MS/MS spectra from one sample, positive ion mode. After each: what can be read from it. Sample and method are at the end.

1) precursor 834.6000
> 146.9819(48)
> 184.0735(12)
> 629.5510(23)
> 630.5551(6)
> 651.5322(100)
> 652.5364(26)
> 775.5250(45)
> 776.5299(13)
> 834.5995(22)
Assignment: Tentative composition C46H86NNaO8P+. Likely class: Glycerophospholipids. Retention time: 1299 s.

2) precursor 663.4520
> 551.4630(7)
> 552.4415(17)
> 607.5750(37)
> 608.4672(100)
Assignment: Ion formula C42H64O4P+; adduct and structure open. This scan alone may not settle the call. Much of the strong signal is not assigned to this ion. Retention time: 1281 s.

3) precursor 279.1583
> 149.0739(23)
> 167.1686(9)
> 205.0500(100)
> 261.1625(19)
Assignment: Ion formula C16H23O4+; adduct and structure open. This scan alone may not settle the call. Much of the strong signal is not assigned to this ion. Retention time: 1297 s.

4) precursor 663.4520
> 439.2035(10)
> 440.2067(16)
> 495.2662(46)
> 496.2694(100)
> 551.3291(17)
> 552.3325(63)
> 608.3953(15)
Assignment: [M+H]+ of C42H63O4P, probably Tris(2,4-di-tert-butylphenyl)phosphate, CC(C)(C)c1ccc(OP(=O)(Oc2ccc(C(C)(C)C)cc2C(C)(C)C)Oc2ccc(C(C)(C)C)cc2C(C)(C)C)c(C(C)(C)C)c1. Retention time: 1281 s.

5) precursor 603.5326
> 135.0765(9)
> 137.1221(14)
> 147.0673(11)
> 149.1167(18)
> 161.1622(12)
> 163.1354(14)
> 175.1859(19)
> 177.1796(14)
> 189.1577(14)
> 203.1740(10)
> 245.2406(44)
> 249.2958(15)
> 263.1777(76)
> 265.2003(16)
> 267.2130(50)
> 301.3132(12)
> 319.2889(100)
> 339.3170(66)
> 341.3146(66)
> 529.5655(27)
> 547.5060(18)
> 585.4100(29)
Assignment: Ion formula C39H71O4+; adduct and structure open. This scan alone may not settle the call. Retention time: 1292 s.

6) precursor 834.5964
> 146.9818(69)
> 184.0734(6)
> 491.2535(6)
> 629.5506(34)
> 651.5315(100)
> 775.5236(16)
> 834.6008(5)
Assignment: Tentative composition C46H86NNaO8P+. Retention time: 1309 s.

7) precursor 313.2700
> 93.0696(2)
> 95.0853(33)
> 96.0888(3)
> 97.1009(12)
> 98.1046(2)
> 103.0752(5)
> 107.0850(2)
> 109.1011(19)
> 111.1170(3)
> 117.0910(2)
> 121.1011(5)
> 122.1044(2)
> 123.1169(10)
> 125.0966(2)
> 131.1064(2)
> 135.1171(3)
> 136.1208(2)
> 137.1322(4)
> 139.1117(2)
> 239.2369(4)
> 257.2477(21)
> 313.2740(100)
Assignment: Low-mass fragments fit 109.1011 C8H13+, 97.1009 C7H13+, 95.0853 C7H11+. Retention time: 1342 s.

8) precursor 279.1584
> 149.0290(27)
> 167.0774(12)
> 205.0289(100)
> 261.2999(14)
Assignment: Tentative composition C16H23O4+. This scan alone may not settle the call. Much of the strong signal is not assigned to this ion. Retention time: 1287 s.

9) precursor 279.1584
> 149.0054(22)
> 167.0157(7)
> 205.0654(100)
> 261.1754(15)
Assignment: Ion formula C16H23O4+; adduct and structure open. This scan alone may not settle the call. Much of the strong signal is not assigned to this ion. Retention time: 1327 s.

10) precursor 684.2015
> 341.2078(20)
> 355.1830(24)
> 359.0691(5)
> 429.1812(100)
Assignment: Likely siloxane background ion. This scan alone may not settle the call. Retention time: 1313 s.

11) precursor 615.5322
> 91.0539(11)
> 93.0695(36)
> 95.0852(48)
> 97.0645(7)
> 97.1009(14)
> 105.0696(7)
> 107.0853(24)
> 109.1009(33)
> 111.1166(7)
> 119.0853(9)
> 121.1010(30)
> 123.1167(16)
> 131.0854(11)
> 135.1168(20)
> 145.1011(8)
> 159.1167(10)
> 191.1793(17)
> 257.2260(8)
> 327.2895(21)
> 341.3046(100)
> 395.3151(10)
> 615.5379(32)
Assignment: Tentative composition C40H71O4+. Retention time: 1299 s.

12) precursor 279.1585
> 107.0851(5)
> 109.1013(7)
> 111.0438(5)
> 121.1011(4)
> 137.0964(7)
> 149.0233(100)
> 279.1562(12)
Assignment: [M+H]+ of C16H22O4; a weak lead is Dibutyl phthalate, CCCCOC(=O)c1ccccc1C(=O)OCCCC or something close to it. Likely class: Benzene and substituted derivatives. Retention time: 1219 s.
Possible structures for C16H22O4 [M+H]+ (probability): 51% Dibutyl phthalate, CCCCOC(=O)c1ccccc1C(=O)OCCCC; 7% Diisobutyl phthalate, CC(C)COC(=O)c1ccccc1C(=O)OCC(C)C; 5% MEHP, CCCCC(CC)COC(=O)c1ccccc1C(=O)O; 37% none of these

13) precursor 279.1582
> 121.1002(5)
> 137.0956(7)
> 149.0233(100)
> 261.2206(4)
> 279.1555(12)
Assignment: [M+H]+ of C16H22O4; a weak lead is Dibutyl phthalate, CCCCOC(=O)c1ccccc1C(=O)OCCCC or something close to it. Retention time: 1306 s.
Possible structures for C16H22O4 [M+H]+ (probability): 51% Dibutyl phthalate, CCCCOC(=O)c1ccccc1C(=O)OCCCC; 7% Diisobutyl phthalate, CC(C)COC(=O)c1ccccc1C(=O)OCC(C)C; 5% MEHP, CCCCC(CC)COC(=O)c1ccccc1C(=O)O; 37% none of these

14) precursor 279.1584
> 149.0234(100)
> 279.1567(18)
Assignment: C16H23O4+; most likely C16H22O4 as [M+H]+. No structure assigned. Likely class: Benzene and substituted derivatives. Retention time: 1287 s.
Possible structures for C16H22O4 [M+H]+ (probability): 30% Dibutyl phthalate, CCCCOC(=O)c1ccccc1C(=O)OCCCC; 9% Diisobutyl phthalate, CC(C)COC(=O)c1ccccc1C(=O)OCC(C)C; 7% Octyl hydrogen phthalate, CCCCCCCCOC(=O)c1ccccc1C(=O)O; 54% none of these

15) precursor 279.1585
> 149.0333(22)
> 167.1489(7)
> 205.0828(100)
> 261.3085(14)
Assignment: Ion formula C16H23O4+; adduct and structure open. This scan alone may not settle the call. Much of the strong signal is not assigned to this ion. Retention time: 1219 s.

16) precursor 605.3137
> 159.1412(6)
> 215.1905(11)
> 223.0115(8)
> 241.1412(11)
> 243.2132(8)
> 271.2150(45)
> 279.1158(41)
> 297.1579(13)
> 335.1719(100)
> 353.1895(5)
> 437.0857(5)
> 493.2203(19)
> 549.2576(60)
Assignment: Ion formula C33H51O6P2+; adduct and structure open. This scan alone may not settle the call. Retention time: 1241 s.

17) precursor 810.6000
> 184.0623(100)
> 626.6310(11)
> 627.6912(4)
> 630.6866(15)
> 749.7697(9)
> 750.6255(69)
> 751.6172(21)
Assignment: Ion formula C46H85NO8P+; adduct and structure open. This scan alone may not settle the call. Retention time: 1266 s.

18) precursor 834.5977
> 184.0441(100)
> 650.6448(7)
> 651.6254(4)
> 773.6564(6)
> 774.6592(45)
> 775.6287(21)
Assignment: Ion formula C48H85NO8P+; adduct and structure open. This scan alone may not settle the call. Retention time: 1225 s.

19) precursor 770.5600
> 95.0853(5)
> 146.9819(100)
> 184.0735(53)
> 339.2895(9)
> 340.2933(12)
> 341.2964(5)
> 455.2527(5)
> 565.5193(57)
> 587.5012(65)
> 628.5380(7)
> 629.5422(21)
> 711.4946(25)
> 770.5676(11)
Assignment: Precursor loses C2H8NO4P to 629.5422. Low-mass fragments fit 95.0853 C7H11+. Retention time: 1260 s.

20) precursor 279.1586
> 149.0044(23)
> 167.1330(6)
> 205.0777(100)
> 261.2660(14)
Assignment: Ion formula C16H23O4+; adduct and structure open. This scan alone may not settle the call. Much of the strong signal is not assigned to this ion. Retention time: 1317 s.

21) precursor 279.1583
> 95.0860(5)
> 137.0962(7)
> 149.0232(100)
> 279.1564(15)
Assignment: [M+H]+ of C16H22O4; a weak lead is Dibutyl phthalate, CCCCOC(=O)c1ccccc1C(=O)OCCCC or something close to it. Retention time: 1297 s.
Possible structures for C16H22O4 [M+H]+ (probability): 51% Dibutyl phthalate, CCCCOC(=O)c1ccccc1C(=O)OCCCC; 7% Diisobutyl phthalate, CC(C)COC(=O)c1ccccc1C(=O)OCC(C)C; 5% MEHP, CCCCC(CC)COC(=O)c1ccccc1C(=O)O; 37% none of these

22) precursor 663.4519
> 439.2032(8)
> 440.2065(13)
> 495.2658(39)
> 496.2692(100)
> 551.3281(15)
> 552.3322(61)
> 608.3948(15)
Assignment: [M+H]+ of C42H63O4P, probably Tris(2,4-di-tert-butylphenyl)phosphate, CC(C)(C)c1ccc(OP(=O)(Oc2ccc(C(C)(C)C)cc2C(C)(C)C)Oc2ccc(C(C)(C)C)cc2C(C)(C)C)c(C(C)(C)C)c1. Retention time: 1289 s.

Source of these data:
Species: Homo sapiens
Instrument: LTQ Orbitrap Velos
Extract: chloroform/methanol lipid phase (MPLEx)
Time: 72 h
Material: hepatocarcinoma cell line cells
Treatment: mock infection (no virus)
Method: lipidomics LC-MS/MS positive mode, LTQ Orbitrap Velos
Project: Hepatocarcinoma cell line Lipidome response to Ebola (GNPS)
Tags: omics, lipidomics, Ebola
Accession: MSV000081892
